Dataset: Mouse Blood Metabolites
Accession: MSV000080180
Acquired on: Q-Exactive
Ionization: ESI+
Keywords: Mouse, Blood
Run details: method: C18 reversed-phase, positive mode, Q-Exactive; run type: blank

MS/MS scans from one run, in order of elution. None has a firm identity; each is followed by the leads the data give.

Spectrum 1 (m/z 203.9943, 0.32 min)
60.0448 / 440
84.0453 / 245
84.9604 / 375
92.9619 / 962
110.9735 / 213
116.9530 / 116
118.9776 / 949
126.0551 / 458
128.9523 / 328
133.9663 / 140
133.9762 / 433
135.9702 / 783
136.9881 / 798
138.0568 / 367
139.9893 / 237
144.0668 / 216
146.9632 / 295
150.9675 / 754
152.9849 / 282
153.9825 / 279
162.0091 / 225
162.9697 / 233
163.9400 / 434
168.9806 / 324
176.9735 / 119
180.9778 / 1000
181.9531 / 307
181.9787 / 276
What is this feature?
Likely inorganic or metal-containing ion. Confidence 0.80.

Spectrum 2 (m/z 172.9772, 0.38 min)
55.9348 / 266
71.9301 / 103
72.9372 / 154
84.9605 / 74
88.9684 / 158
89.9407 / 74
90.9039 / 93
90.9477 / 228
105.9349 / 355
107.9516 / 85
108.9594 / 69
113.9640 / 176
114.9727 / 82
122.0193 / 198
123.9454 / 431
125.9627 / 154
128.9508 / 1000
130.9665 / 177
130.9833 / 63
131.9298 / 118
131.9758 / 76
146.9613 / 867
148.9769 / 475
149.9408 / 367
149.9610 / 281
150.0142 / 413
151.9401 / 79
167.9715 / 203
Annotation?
Likely inorganic or metal-containing ion. Confidence 0.80.

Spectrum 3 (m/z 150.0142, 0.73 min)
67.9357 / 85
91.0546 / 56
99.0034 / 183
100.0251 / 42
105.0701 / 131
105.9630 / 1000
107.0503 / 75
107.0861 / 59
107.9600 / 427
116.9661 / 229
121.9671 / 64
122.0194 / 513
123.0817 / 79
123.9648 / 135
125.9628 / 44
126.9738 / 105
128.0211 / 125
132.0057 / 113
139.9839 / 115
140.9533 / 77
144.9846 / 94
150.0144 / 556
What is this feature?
Precursor loses CO to 122.0194.

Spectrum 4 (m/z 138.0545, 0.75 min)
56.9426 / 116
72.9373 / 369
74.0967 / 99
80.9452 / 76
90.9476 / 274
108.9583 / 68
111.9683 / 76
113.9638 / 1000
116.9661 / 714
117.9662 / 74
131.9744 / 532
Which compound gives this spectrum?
Best ion formula, uncertain: C7H8NO2+. Much of the strong signal is not assigned to this ion.

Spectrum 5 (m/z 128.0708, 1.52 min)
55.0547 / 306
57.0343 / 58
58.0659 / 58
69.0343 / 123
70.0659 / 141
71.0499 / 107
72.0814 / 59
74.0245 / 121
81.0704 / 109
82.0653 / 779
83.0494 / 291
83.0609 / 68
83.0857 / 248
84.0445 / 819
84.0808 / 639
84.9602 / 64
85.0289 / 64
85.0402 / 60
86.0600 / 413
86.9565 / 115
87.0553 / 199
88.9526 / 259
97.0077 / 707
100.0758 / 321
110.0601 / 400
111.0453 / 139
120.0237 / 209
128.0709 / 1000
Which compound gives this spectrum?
Likely formula C6H9NO2 ([M+H]+, ion C6H10NO2+). Confidence 0.81.
Assigned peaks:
- 128.0709 = C6H10NO2+ (precursor)
- 111.0453 = C6H7O2+ loss of NH3
- 110.0601 = C6H8NO+ loss of H2O
- 100.0758 = C5H10NO+ loss of CO
- 86.0600 = C4H8NO+ loss of C2H2O
- 85.0289 = C4H5O2+ loss of C2H5N
- 84.0808 = C5H10N+ loss of CO2
- 84.0445 = C4H6NO+ loss of C2H4O
- 83.0494 = C5H7O+ loss of CH3NO
- 82.0653 = C5H8N+ loss of CH2O2
- 74.0245 = C2H4NO2+ loss of C4H6
- 72.0814 = C4H10N+ loss of C2O2
- 71.0499 = C4H7O+ loss of C2H3NO
- 70.0659 = C4H8N+ loss of C2H2O2
- 69.0343 = C4H5O+ loss of C2H5NO
- 58.0659 = C3H8N+ loss of C3H2O2
- 57.0343 = C3H5O+ loss of C3H5NO
- 55.0547 = C4H7+ loss of C2H3NO2
Candidates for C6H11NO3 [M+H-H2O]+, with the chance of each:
- 0.10 Allysine, NC(CCCC=O)C(=O)O
- 0.05 5-oxo-norleucine, CC(=O)CCC(N)C(=O)O
- 0.85 none of these

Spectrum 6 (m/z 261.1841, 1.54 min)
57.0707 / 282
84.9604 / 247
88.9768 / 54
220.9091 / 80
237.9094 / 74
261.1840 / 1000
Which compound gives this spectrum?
Best ion formula, uncertain: C17H25O2+. A better scan would help confirm this.

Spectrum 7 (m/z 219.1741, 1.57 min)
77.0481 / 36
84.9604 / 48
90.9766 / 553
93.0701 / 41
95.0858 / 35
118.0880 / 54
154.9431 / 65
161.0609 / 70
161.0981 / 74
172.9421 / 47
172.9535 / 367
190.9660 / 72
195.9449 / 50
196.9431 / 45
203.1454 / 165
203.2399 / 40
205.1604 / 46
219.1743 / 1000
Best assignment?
Best ion formula, uncertain: C15H23O+. A better scan would help confirm this. Much of the strong signal is not assigned to this ion.

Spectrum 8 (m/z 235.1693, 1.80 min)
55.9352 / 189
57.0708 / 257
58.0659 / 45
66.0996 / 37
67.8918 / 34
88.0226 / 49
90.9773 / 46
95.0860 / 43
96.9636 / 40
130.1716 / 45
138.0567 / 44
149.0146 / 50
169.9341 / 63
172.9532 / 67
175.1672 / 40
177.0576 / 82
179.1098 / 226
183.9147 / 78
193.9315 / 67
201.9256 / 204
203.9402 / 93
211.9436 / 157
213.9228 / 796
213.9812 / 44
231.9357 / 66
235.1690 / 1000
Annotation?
Best ion formula, uncertain: C15H23O2+. Much of the strong signal is not assigned to this ion.

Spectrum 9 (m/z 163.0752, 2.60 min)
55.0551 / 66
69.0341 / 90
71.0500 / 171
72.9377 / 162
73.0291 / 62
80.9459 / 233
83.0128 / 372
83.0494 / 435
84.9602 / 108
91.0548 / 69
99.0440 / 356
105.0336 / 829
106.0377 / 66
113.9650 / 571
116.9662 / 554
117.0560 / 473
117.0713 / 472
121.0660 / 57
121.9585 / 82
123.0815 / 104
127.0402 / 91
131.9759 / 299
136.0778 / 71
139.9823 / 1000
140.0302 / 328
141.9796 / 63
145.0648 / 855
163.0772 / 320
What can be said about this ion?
Likely formula C10H10O2 ([M+H]+, ion C10H11O2+).

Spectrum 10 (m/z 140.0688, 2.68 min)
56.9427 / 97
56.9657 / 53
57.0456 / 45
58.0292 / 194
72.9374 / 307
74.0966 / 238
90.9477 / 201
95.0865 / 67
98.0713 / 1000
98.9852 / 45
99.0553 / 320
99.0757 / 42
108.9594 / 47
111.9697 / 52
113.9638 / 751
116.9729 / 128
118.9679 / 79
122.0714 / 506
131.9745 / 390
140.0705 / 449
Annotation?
Small ions: 99.0553 C4H7N2O+, 58.0292 C2H4NO+.

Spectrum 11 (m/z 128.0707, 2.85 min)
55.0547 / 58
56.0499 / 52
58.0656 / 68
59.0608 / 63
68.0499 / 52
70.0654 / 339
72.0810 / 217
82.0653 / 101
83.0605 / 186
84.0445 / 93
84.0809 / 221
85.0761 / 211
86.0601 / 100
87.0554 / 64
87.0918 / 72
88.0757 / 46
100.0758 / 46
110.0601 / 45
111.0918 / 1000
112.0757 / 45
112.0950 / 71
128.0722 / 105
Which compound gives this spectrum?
Composition C6H10NO2+; not identified further. Much of the strong signal is not assigned to this ion.

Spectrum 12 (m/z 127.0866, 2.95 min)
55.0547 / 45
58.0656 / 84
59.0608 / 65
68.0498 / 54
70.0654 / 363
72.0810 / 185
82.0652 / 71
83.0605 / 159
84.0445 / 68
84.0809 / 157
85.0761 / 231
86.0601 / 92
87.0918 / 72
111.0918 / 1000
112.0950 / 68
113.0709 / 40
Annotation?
Composition C6H11N2O+; not identified further. Confidence 0.99.
Assigned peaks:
- 113.0709 = C5H9N2O+ loss of CH2
- 86.0601 = C4H8NO+ loss of C2H3N
- 85.0761 = C4H9N2+ loss of C2H2O
- 84.0809 = C5H10N+ loss of HNCO
- 84.0445 = C4H6NO+ loss of C2H5N
- 83.0605 = C4H7N2+ loss of C2H4O
- 82.0652 = C5H8N+ loss of CH3NO
- 72.0810 = C4H10N+ loss of C2HNO
- 70.0654 = C4H8N+ loss of C2H3NO
- 68.0498 = C4H6N+ loss of C2H5NO
- 59.0608 = C2H7N2+ loss of C4H4O
- 58.0656 = C3H8N+ loss of C3H3NO
- 55.0547 = C4H7+ loss of C2H4N2O

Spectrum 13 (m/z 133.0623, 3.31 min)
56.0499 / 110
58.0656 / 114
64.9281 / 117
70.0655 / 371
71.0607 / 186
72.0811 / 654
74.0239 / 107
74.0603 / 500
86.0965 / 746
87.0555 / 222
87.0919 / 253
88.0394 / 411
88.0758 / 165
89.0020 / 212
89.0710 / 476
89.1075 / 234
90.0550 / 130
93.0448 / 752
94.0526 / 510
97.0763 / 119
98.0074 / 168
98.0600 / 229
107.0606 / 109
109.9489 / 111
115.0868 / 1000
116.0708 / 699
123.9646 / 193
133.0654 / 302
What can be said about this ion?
Small ions: 93.0448 C5H5N2+, 90.0550 C3H8NO2+, 89.0710 C3H9N2O+, 88.0394 C3H6NO2+, 87.0555 C3H7N2O+, 74.0603 C3H8NO+, 74.0239 C2H4NO2+, 71.0607 C3H7N2+, 70.0655 C4H8N+, 58.0656 C3H8N+, 56.0499 C3H6N+. Often a marker: 70.0655 (proline immonium); isomers are possible.

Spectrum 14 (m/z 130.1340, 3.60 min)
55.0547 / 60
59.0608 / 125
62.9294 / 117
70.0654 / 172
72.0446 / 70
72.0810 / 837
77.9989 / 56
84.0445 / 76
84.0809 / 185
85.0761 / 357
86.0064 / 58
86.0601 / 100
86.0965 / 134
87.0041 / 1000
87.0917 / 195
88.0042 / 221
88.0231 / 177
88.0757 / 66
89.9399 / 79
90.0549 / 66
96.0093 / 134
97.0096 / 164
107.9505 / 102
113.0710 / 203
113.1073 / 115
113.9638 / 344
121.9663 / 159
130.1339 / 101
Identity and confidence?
Likely formula C6H15N3 ([M+H]+, ion C6H16N3+). Much of the strong signal is not assigned to this ion.

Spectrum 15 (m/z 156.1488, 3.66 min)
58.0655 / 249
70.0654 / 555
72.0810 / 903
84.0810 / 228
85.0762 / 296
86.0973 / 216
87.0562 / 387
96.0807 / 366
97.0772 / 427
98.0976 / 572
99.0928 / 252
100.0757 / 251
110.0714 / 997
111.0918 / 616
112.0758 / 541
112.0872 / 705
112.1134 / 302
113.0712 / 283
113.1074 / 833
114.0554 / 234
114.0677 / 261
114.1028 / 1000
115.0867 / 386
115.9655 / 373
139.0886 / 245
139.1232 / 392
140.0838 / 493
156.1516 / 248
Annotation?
Best ion formula, uncertain: C8H18N3+. Confidence 0.76.
Assigned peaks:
- 139.1232 = C8H15N2+ loss of NH3
- 114.1028 = C5H12N3+ loss of C3H6
- 113.1074 = C6H13N2+ loss of C2H5N
- 112.0872 = C5H10N3+ loss of C3H8
- 111.0918 = C6H11N2+ loss of C2H7N
- 99.0928 = C5H11N2+ loss of C3H7N
- 98.0976 = C6H12N+ loss of C2H6N2
- 97.0772 = C5H9N2+ loss of C3H9N
- 96.0807 = C6H10N+ loss of C2H8N2
- 86.0973 = C5H12N+ loss of C3H6N2
- 85.0762 = C4H9N2+ loss of C4H9N
- 84.0810 = C5H10N+ loss of C3H8N2
- 72.0810 = C4H10N+ loss of C4H8N2
- 70.0654 = C4H8N+ loss of C4H10N2
- 58.0655 = C3H8N+ loss of C5H10N2

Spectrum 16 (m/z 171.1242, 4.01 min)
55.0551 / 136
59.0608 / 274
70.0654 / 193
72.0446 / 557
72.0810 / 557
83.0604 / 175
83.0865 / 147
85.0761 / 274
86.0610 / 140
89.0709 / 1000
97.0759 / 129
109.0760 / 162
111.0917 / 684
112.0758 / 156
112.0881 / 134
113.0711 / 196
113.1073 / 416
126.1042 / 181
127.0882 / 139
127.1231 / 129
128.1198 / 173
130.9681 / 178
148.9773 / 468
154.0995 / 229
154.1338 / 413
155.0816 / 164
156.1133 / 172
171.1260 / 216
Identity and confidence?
Likely formula C7H14N4O ([M+H]+, ion C7H15N4O+). Confidence 0.70.
Assigned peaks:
- 171.1260 = C7H15N4O+ (precursor)
- 113.1073 = C6H13N2+ loss of CH2N2O
- 113.0711 = C5H9N2O+ loss of C2H6N2
- 112.0758 = C6H10NO+ loss of CH5N3
- 111.0917 = C6H11N2+ loss of CH4N2O
- 109.0760 = C6H9N2+ loss of CH6N2O
- 97.0759 = C5H9N2+ loss of C2H6N2O
- 89.0709 = C3H9N2O+ loss of C4H6N2
- 86.0610 = C4H8NO+ loss of C3H7N3
- 85.0761 = C4H9N2+ loss of C3H6N2O
- 83.0604 = C4H7N2+ loss of C3H8N2O
- 72.0810 = C4H10N+ loss of C3H5N3O
- 72.0446 = C3H6NO+ loss of C4H9N3
- 70.0654 = C4H8N+
- 59.0608 = C2H7N2+
- 55.0551 = C4H7+

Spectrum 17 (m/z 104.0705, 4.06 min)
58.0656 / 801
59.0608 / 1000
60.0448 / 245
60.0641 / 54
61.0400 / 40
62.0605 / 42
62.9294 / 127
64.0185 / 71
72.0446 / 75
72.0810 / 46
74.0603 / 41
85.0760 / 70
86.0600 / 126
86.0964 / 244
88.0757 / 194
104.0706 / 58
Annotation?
Likely formula C4H9NO2 ([M+H]+, ion C4H10NO2+).

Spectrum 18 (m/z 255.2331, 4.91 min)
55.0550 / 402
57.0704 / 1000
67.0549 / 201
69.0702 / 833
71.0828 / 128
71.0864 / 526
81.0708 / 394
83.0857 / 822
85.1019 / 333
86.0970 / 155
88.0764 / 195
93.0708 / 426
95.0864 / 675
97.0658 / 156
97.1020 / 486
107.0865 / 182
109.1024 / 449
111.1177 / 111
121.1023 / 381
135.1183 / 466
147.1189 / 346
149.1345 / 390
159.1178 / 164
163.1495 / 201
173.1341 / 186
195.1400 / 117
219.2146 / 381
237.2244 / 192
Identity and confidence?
Small ions: 111.1177 C8H15+, 109.1024 C8H13+, 97.1020 C7H13+, 97.0658 C6H9O+, 95.0864 C7H11+, 85.1019 C6H13+, 83.0857 C6H11+, 81.0708 C6H9+, 71.0864 C5H11+, 69.0702 C5H9+, 67.0549 C5H7+, 57.0704 C4H9+, 55.0550 C4H7+.

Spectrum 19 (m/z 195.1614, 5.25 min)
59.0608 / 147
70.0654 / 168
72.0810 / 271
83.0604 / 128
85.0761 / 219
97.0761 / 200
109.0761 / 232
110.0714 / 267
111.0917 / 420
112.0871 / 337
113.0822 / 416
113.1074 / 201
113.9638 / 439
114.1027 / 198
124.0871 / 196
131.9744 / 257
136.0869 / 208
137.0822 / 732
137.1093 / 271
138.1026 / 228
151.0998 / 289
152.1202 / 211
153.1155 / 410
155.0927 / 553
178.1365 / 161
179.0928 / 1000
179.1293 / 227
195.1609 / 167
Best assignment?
Best ion formula, uncertain: C10H19N4+. This spectrum alone may not be enough to confirm it. Confidence 0.67.
Assigned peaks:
- 195.1609 = C10H19N4+ (precursor)
- 179.1293 = C9H15N4+ loss of CH4
- 138.1026 = C7H12N3+ loss of C3H7N
- 137.0822 = C6H9N4+ loss of C4H10
- 136.0869 = C7H10N3+ loss of C3H9N
- 124.0871 = C6H10N3+ loss of C4H9N
- 114.1027 = C5H12N3+ loss of C5H7N
- 113.1074 = C6H13N2+ loss of C4H6N2
- 113.0822 = C4H9N4+ loss of C6H10
- 112.0871 = C5H10N3+ loss of C5H9N
- 111.0917 = C6H11N2+ loss of C4H8N2
- 110.0714 = C5H8N3+ loss of C5H11N
- 109.0761 = C6H9N2+ loss of C4H10N2
- 97.0761 = C5H9N2+ loss of C5H10N2
- 85.0761 = C4H9N2+
- 83.0604 = C4H7N2+
- 72.0810 = C4H10N+
- 70.0654 = C4H8N+
- 59.0608 = C2H7N2+
